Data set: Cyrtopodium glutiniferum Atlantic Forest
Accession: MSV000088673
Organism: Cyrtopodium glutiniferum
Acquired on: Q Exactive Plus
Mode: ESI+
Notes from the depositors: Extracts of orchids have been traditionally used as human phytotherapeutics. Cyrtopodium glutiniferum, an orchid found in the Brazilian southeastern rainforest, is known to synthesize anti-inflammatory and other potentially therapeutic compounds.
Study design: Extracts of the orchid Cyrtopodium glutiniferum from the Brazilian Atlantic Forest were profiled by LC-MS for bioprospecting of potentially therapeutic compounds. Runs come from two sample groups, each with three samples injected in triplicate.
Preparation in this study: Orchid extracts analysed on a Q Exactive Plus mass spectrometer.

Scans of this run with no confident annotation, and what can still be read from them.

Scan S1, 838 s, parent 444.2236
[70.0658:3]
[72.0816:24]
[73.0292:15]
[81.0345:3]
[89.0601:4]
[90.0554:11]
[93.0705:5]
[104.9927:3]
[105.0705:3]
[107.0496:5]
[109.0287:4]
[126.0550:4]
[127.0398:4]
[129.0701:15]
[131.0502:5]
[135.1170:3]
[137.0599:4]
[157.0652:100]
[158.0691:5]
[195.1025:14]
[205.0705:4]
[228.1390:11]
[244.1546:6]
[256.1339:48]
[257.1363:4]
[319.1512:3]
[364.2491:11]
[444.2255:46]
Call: By mass alone: 157.0652 C11H9O+, 129.0701 C10H9+, 90.0554 C3H8NO2+, 73.0292 C3H5O2+, 72.0816 C4H10N+. Formula: undetermined. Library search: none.

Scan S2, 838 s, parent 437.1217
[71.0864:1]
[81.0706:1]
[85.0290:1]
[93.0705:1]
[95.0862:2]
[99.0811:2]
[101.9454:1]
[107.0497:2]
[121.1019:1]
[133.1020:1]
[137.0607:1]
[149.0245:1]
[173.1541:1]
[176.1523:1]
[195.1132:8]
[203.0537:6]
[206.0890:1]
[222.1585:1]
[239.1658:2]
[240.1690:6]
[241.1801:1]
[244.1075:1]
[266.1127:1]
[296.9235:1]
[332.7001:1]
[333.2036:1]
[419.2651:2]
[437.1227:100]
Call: Ion formula C19H26KO9+; adduct and structure open. This ion alone may not settle the call.

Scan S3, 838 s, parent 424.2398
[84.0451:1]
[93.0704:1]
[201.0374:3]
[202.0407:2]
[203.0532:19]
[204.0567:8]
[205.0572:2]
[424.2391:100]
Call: Ion formula probably C21H36NaO7+. The selected precursor is its M+1 isotope peak. Confidence 0.74.
